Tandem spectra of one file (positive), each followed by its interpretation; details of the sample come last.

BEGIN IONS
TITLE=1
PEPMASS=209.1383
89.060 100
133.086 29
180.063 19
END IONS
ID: Tentative composition C9H21O5+. Observed at 159 s. Energy setting: 20.
Peak assignments: 89.060 C4H9O2+; 133.086 C6H13O3+
Possible structures for C9H20O5 [M+H]+ (probability): COCCOCCOCCOCCO: 0.11; something else: 0.89

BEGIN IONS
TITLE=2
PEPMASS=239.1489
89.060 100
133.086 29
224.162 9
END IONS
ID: Tentative composition C10H23O6+. Observed at 167 s. Energy setting: 20.
Peak assignments: 89.060 C4H9O2+; 133.086 C6H13O3+
Possible structures for C10H22O6 [M+H]+ (probability): pentaethylene glycol, OCCOCCOCCOCCOCCO: 0.46; something else: 0.54

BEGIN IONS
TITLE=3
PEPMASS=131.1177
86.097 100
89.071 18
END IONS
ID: Ion C6H15N2O+, likely [M+H]+ of C6H14N2O; structure open. A better scan would help confirm this. Observed at 44 s. Energy setting: 20.
Peak assignments: 86.097 C5H12N+; 89.071 C3H9N2O+
Possible structures for C6H14N2O [M+H]+ (probability): isoleucinamide, CCC(C)C(N)C(N)=O: 0.06; CC(C)CC(N)C(N)=O: 0.04; something else: 0.90

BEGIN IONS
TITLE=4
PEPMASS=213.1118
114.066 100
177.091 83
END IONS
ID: Tentative composition C11H17O4+. May be an in-source fragment. Observed at 215 s. Energy setting: 20.
Peak assignments: 177.091 C11H13O2+

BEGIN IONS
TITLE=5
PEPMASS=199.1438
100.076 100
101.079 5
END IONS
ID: Composition C10H19N2O2+; not identified further. Observed at 211 s. Energy setting: 20.
Peak assignments: 100.076 C5H10NO+

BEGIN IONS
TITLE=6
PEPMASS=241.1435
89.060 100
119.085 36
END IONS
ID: Tentative composition C13H21O4+. A better scan would help confirm this. Observed at 180 s. Energy setting: 20.
Peak assignments: 89.060 C4H9O2+; 119.085 C9H11+

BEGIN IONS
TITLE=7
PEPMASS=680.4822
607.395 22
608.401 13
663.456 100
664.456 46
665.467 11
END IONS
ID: Tentative composition C42H67NO4P+. Observed at 70 s. Energy setting: 20.
Peak assignments: 607.395 C38H56O4P+; 663.456 C42H64O4P+; 664.456 C41H63NO4P+

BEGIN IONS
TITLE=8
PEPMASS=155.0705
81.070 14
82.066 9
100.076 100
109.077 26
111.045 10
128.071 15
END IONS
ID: Precursor loses C2H2O3 to 81.070. Low-mass fragments fit 109.077 C6H9N2+. No confident formula. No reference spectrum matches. Observed at 214 s. Energy setting: 20.

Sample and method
Source: Homo sapiens
Acquired on: Bruker Impact II QqTOF
Preparation in this study: Serum extracted with methanol and methyl tert-butyl ether, polar phase reconstituted in acetonitrile/water; HILIC (SeQuant ZIC-pHILIC) LC-MS/MS on Bruker Impact II QqTOF, data-dependent acquisition, positive mode.
Study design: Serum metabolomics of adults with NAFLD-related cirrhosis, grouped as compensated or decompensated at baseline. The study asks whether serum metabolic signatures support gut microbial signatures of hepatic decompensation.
Clinical group: compensated NAFLD-related cirrhosis
Method: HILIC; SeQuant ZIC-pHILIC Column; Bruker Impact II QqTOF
Material: serum
Data set: Cirrhosis-related metabolomics study
